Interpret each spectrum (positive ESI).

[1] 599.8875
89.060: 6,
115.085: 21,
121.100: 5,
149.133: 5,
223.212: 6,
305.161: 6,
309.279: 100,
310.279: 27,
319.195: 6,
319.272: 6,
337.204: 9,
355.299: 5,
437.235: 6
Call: Low-mass fragments fit 149.133 C11H17+, 89.060 C4H9O2+. No confident formula. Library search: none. Retention 8.5 min.

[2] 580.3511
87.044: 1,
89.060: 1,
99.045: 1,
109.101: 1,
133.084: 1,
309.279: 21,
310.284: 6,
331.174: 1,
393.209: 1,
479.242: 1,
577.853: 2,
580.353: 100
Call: Low-mass fragments fit 109.101 C8H13+, 89.060 C4H9O2+, 87.044 C4H7O2+. No confident formula. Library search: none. Retention 8.5 min.

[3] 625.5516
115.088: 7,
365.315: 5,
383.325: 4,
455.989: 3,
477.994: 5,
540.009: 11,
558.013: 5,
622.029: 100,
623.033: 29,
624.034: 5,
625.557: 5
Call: Ion formula C37H73N2O5+; adduct and structure open. Some main peaks are unassigned, so the spectrum may be mixed. Retention 8.7 min.

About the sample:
Sample origin: Mus musculus
Acquired on: maXis
Preparation in this study: C18 reversed-phase UHPLC, Bruker maXis Impact QTOF, positive polarity LC-MS/MS.
Method: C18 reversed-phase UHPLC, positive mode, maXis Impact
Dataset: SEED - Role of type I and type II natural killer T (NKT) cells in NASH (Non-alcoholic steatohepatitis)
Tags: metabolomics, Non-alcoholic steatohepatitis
